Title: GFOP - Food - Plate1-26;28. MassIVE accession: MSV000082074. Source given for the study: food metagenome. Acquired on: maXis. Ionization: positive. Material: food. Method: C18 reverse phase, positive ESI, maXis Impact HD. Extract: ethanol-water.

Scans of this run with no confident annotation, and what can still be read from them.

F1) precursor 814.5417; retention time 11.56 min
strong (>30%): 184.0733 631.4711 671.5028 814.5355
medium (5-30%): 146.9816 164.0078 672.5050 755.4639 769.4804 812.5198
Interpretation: Tentative composition C45H78NNaO8P+. Likely class: Glycerophospholipids.
Peak formulas, by exact mass: 146.9816 C2H5NaO4P+; 164.0078 C2H8NNaO4P+; 755.4639 C42H69NaO8P+ loss of C3H9N; 769.4804 C43H71NaO8P+ loss of C2H7N; 814.5355 C45H78NNaO8P+ (precursor)

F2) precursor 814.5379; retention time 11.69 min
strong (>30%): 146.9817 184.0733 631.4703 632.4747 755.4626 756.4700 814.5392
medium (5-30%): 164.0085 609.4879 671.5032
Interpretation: Tentative composition C45H78NNaO8P+. Likely class: Glycerophospholipids.
Peak formulas, by exact mass: 146.9817 C2H5NaO4P+; 164.0085 C2H8NNaO4P+; 609.4879 C40H65O4+; 755.4626 C42H69NaO8P+ loss of C3H9N; 756.4700 C42H70NaO8P+•; 814.5392 C45H78NNaO8P+ (precursor)

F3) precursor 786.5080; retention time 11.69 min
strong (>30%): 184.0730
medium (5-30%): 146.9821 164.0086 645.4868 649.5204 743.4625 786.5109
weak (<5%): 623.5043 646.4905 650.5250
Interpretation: Tentative composition C43H74NNaO8P+. Likely class: Glycerophospholipids.
Peak formulas, by exact mass: 146.9821 C2H5NaO4P+; 164.0086 C2H8NNaO4P+; 623.5043 C41H67O4+; 649.5204 C39H72NO4P+•; 743.4625 C41H69NaO8P+ loss of C2H5N; 786.5109 C43H74NNaO8P+ (precursor)

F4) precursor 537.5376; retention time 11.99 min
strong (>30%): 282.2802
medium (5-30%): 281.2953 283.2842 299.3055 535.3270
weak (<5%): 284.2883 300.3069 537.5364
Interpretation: Tentatively N-[2-(hexadecanoylamino)ethyl]hexadecanamide, CCCCCCCCCCCCCCCC(=O)NCCNC(=O)CCCCCCCCCCCCCCC or a related isomer (C34H68N2O2, [M+H]+).
Peak formulas, by exact mass: 281.2953 C18H37N2+; 282.2802 C18H36NO+; 299.3055 C18H39N2O+; 537.5364 C34H69N2O2+ (precursor)
Possible structures for C34H68N2O2 [M+H]+ (probability): N-[2-(hexadecanoylamino)ethyl]hexadecanamide, CCCCCCCCCCCCCCCC(=O)NCCNC(=O)CCCCCCCCCCCCCCC 0.68; other 0.32

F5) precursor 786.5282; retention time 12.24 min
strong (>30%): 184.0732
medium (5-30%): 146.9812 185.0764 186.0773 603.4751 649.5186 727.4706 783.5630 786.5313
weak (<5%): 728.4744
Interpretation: Tentative composition C40H78NNaO10P+. Another ion of the same compound would help confirm this.
Peak formulas, by exact mass: 146.9812 C2H5NaO4P+; 786.5313 C40H78NNaO10P+ (precursor)

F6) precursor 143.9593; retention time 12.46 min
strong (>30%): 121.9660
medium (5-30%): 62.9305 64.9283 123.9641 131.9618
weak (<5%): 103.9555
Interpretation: Reads as inorganic or metal-containing ion.

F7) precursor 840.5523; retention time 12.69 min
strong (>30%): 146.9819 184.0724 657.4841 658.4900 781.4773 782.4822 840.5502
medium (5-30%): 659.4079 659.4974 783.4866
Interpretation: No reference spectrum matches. No formula scored well. Precursor loses C3H9N to 781.4773.

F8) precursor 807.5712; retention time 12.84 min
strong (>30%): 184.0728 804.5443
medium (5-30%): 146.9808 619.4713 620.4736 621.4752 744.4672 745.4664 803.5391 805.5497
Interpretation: Tentative composition C44H82NNaO8P+. Likely class: Glycerophospholipids. What was isolated is the M+1 isotope of that ion.

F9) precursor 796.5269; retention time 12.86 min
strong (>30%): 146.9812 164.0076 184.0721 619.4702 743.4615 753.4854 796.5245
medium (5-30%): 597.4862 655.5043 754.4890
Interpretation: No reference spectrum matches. No formula scored well. Precursor loses C2H8NO4P to 655.5043.

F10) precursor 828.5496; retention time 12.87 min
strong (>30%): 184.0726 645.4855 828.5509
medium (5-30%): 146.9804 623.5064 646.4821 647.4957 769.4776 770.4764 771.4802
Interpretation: Tentative composition C46H80NNaO8P+. Likely class: Glycerophospholipids.
Peak formulas, by exact mass: 769.4776 C43H71NaO8P+ loss of C3H9N; 828.5509 C46H80NNaO8P+ (precursor)

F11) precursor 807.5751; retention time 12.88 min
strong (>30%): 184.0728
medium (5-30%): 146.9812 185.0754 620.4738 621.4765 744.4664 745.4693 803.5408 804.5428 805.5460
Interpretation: Tentative composition C44H82NNaO8P+. What was isolated is the M+1 isotope of that ion.

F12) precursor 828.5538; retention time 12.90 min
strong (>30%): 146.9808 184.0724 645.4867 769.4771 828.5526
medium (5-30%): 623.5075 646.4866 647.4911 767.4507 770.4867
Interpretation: Tentative composition C46H80NNaO8P+. Likely class: Glycerophospholipids.
Peak formulas, by exact mass: 146.9808 C2H5NaO4P+; 769.4771 C43H71NaO8P+ loss of C3H9N; 770.4867 C43H72NaO8P+•; 828.5526 C46H80NNaO8P+ (precursor)

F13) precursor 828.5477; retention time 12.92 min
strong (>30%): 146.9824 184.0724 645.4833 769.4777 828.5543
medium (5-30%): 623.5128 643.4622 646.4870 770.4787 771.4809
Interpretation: Tentative composition C46H80NNaO8P+. Likely class: Glycerophospholipids.
Peak formulas, by exact mass: 146.9824 C2H5NaO4P+; 769.4777 C43H71NaO8P+ loss of C3H9N; 828.5543 C46H80NNaO8P+ (precursor)

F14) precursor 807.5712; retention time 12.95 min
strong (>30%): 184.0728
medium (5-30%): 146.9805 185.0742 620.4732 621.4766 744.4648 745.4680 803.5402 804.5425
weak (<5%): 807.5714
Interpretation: Tentative composition C44H82NNaO8P+. What was isolated is the M+1 isotope of that ion.

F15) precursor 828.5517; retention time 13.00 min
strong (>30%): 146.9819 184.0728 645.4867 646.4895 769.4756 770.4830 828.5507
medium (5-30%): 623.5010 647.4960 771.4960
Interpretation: Tentative composition C46H80NNaO8P+.
Peak formulas, by exact mass: 146.9819 C2H5NaO4P+; 769.4756 C43H71NaO8P+ loss of C3H9N; 770.4830 C43H72NaO8P+•; 828.5507 C46H80NNaO8P+ (precursor)

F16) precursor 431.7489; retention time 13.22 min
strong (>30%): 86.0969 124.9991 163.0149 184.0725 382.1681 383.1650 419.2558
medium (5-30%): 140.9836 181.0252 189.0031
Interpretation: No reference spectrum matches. No formula scored well. Fragments with one fitting formula: 86.0969 C5H12N+.

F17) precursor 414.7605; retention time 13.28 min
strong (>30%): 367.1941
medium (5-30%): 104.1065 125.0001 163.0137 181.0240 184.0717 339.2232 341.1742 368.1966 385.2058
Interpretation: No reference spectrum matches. No formula scored well. Fragments with one fitting formula: 104.1065 C5H14NO+.

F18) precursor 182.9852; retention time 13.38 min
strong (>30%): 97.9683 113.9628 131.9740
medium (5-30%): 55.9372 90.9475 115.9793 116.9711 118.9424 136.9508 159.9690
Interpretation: Reads as inorganic or metal-containing ion.
